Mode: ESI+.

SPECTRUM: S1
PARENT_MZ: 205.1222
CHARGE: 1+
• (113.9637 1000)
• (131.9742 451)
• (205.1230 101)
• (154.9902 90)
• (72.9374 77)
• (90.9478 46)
Reads as inorganic or metal-containing ion. (p = 0.80). Observed at 8.7 min.

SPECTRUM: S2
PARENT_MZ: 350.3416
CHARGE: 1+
• (88.1121 1000) [C5H14N+]
• (350.3433 362) [C23H44NO+ (precursor)]
• (71.0859 315) [C5H11+]
• (69.0702 256) [C5H9+]
• (81.0701 98) [C6H9+]
• (140.0807 68)
• (167.0397 61)
• (55.0548 51) [C4H7+]
Likely amylamine-C18:2, CCCCCC=CCC=CCCCCCCCC(=O)NCCCCC or a close isomer (C23H43NO, [M+H]+). (p = 0.87). Observed at 8.5 min.
Possible structures for C23H43NO [M+H]+ (probability): amylamine-C18:2, CCCCCC=CCC=CCCCCCCCC(=O)NCCCCC (0.35) | something else (0.65)

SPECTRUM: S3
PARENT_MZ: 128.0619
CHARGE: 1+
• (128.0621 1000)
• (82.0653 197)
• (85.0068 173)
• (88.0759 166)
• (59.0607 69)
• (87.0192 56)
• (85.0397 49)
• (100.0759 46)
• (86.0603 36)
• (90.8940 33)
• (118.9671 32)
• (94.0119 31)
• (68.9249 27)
No confident formula. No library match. Observed at 9.0 min.

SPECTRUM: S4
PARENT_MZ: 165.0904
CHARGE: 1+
• (165.0910 1000) [C10H13O2+ (precursor)]
• (137.0959 294) [C9H13O+ (CO lost)]
• (142.9668 175)
• (119.0856 73) [C9H11+ (CH2O2 lost)]
• (141.1144 54)
• (146.0685 39)
Ion C10H13O2+, likely [M+H]+ of C10H12O2; structure open. (p = 0.77). Observed at 10.0 min.
Possible structures for C10H12O2 [M+H]+ (probability): CC1=C2CCC(C)C=C2OC1=O (0.29) | 4-oxotricyclo[3.3.1.03,7]nonane-1-carbaldehyde, O=CC12CC3CC(C1)C(C2)C3=O (0.04) | 2-(furan-2-yl)-3-methylpent-4-enal, C=CC(C)C(C=O)c1ccco1 (0.03) | something else (0.64)

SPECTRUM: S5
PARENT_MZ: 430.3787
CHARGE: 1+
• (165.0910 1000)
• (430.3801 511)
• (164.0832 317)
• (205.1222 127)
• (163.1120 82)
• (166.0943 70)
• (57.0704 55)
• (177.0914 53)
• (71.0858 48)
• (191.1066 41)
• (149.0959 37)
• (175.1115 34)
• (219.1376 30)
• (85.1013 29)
Fragments with one fitting formula: 163.1120 C11H15O+, 57.0704 C4H9+. No confident formula. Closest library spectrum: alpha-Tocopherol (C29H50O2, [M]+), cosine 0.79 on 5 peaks; too weak to name it. Observed at 10.1 min.

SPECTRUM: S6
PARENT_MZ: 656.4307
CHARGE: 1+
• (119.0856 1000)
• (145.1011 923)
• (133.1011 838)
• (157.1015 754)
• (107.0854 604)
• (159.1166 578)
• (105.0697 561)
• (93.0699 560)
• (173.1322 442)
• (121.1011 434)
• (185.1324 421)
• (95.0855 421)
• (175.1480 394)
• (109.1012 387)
Formula candidates: C42H58NO5+, score 0.58. If C42H58NO5+: assigned ions: 185.1324 C14H17+, 175.1480 C13H19+, 173.1322 C13H17+, 159.1166 C12H15+, 157.1015 C12H13+, 145.1011 C11H13+, 133.1011 C10H13+, 121.1011 C9H13+, 119.0856 C9H11+, 109.1012 C8H13+, 107.0854 C8H11+, 105.0697 C8H9+, 95.0855 C7H11+, 93.0699 C7H9+. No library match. Observed at 9.0 min.

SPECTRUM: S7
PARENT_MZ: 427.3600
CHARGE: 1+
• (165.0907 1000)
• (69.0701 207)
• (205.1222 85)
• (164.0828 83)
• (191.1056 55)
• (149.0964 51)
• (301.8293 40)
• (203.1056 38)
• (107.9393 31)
Fragments with one fitting formula: 149.0964 C10H13O+, 69.0701 C5H9+. Formula candidates: C26H51O2S+, score 0.09. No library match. Observed at 9.8 min.

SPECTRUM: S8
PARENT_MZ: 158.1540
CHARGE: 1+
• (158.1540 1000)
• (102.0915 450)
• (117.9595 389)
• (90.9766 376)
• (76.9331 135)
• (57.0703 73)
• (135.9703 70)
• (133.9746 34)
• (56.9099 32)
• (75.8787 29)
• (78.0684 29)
Ion C9H20NO+, likely [M+H]+ of C9H19NO; structure open. Observed at 8.8 min.

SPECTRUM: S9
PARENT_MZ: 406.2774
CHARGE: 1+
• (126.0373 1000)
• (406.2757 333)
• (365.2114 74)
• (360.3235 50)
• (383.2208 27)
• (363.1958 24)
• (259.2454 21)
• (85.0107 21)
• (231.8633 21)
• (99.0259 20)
Formula candidates: C24H40NO2S+, score 0.09. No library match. Observed at 8.9 min.

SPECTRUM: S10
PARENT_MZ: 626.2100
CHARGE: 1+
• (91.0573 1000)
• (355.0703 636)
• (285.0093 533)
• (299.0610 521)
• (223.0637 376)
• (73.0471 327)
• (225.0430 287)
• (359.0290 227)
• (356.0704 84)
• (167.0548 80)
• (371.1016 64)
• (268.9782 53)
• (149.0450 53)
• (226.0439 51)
Reads as siloxane background ion. (p = 0.95). Observed at 9.8 min.

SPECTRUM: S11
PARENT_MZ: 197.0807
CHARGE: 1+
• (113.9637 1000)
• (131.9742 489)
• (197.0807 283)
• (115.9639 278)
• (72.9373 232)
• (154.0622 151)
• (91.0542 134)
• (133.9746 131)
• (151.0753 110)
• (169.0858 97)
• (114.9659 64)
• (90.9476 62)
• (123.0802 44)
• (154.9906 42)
Ion C10H13O4+, likely [M+H]+ of C10H12O4; structure open. Much of the strong signal is not assigned to this ion. Observed at 8.6 min.

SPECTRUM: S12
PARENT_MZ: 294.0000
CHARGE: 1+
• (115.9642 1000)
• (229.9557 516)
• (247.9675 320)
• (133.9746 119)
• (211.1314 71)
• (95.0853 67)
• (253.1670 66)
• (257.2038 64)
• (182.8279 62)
Reads as inorganic or metal-containing ion. (p = 0.80). Observed at 9.8 min.

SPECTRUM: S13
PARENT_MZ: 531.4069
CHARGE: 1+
• (105.0004 1000) [C3H5O2S+]
• (57.0703 231) [C4H9+]
• (71.0858 210) [C5H11+]
• (73.0287 179) [C3H5O2+]
• (85.1013 84) [C6H13+]
• (69.0702 52) [C5H9+]
• (506.0993 47)
• (97.1010 46) [C7H13+]
• (494.1927 45)
• (353.7391 43)
• (107.9326 43)
• (513.0014 41)
• (98.8697 37)
• (261.0769 36)
Likely CCCCCCCCCCCCOC(=O)CCSCCC(=O)OCCCCCCC(O)CCCCC or a close isomer (C30H58O5S, [M+H]+). Likely class: Carboxylic acids and derivatives. (p = 0.84). Observed at 9.7 min.
Possible structures for C30H58O5S [M+H]+ (probability): Didodecyl 3,3'-sulphinylbispropionate, CCCCCCCCCCCCOC(=O)CC[S+]([O-])CCC(=O)OCCCCCCCCCCCC (0.30) | CCCCCCCCCCCCOC(=O)CCSCCC(=O)OCCCCCCC(O)CCCCC (0.05) | CCCCCCCCCCCCOC(=O)CCSCC(O)C(=O)OCCCCCCCCCCCC (0.04) | CC(C)CCCCCCCCCOC(=O)CC[S+]([O-])CCC(=O)OCCCCCCCCCC(C)C (in silico) (0.03) | CCCCCCCCCCCCOC(=O)CCSCCC(=O)OCCCCCCCCCCCCO (in silico) (0.03) | something else (0.55)

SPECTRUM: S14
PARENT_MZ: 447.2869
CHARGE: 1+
• (447.2867 1000) [C28H40NaO3+ (precursor)]
• (165.0911 189) [C10H13O2+]
• (428.3639 185)
• (164.0830 86) [C10H12O2+•]
• (188.0437 86) [C9H9NaO3+•]
• (429.3697 24)
• (205.1212 19)
• (184.8880 18)
Ion C28H40NaO3+, likely [M+Na]+ of C28H40O3; structure open. Likely class: Prenol lipids. Another ion of the same compound would help confirm this. (p = 0.82). Observed at 8.8 min.

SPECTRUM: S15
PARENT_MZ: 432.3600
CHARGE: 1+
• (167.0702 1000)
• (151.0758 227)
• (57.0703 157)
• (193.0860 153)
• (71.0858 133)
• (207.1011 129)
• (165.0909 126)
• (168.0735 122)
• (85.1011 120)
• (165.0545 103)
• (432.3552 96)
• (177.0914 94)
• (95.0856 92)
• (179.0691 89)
Fragments with one fitting formula: 151.0758 C9H11O2+, 95.0856 C7H11+, 85.1011 C6H13+, 71.0858 C5H11+, 57.0703 C4H9+. No confident formula. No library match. Observed at 9.7 min.

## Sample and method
Sample origin: Homo sapiens
Acquired on: Q Exactive
Preparation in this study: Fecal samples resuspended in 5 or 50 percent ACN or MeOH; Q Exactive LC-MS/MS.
Material: feces
Extract: 50% acetonitrile
Data set: Fecal characterization test dataset
Accession: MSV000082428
